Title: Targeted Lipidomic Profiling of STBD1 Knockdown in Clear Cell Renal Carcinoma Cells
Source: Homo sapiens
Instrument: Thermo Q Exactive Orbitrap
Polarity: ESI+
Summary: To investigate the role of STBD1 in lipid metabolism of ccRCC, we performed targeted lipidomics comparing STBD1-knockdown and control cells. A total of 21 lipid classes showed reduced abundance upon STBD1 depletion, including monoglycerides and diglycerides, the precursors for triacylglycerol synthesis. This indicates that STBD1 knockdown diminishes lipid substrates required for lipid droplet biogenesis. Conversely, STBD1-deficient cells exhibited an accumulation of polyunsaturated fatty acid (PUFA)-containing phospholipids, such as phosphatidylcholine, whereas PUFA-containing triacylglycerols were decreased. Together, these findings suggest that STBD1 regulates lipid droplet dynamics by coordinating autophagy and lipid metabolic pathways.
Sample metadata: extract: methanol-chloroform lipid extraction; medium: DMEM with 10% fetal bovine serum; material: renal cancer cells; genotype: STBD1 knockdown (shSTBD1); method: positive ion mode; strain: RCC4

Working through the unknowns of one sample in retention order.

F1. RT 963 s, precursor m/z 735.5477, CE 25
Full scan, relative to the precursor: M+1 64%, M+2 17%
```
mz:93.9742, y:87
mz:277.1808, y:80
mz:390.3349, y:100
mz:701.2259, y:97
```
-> Ion formula C49H76KO2+; adduct and structure open. This ion alone may not settle the call. Some main peaks are unassigned, so the spectrum may be mixed.

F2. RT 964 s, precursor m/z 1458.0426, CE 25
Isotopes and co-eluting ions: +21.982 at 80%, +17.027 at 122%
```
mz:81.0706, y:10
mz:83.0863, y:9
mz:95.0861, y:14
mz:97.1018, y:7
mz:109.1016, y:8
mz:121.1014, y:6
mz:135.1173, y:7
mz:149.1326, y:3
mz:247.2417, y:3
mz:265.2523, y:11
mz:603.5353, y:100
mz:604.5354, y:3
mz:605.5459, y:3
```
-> Ion formula C81H151O17P2+; adduct and structure open. Some main peaks are unassigned, so the spectrum may be mixed.

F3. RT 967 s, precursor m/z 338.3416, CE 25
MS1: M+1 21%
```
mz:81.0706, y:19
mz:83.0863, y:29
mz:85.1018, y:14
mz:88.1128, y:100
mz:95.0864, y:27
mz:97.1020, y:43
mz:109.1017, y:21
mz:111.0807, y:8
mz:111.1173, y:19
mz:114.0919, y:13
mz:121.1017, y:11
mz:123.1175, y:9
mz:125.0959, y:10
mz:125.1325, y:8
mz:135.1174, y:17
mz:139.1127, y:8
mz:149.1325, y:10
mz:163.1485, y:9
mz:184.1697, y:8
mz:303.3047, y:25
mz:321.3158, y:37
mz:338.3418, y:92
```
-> C22H44NO+; most likely C22H43NO as [M+H]+. No structure assigned. Estimated probability 0.94.
Fragment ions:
m/z 81.0706 C6H9+
m/z 83.0863 C6H11+
m/z 85.1018 C6H13+
m/z 88.1128 C5H14N+
m/z 95.0864 C7H11+
m/z 97.1020 C7H13+
m/z 109.1017 C8H13+
m/z 111.0807 C7H11O+
m/z 111.1173 C8H15+
m/z 114.0919 C6H12NO+
m/z 121.1017 C9H13+
m/z 123.1175 C9H15+
m/z 125.0959 C8H13O+
m/z 125.1325 C9H17+
m/z 135.1174 C10H15+
m/z 139.1127 C9H15O+ loss of C13H29N
m/z 149.1325 C11H17+ loss of C11H27NO
m/z 163.1485 C12H19+ loss of C10H25NO
m/z 184.1697 C11H22NO+ loss of C11H22
m/z 321.3158 C22H41O+ loss of NH3
m/z 338.3418 C22H44NO+ precursor
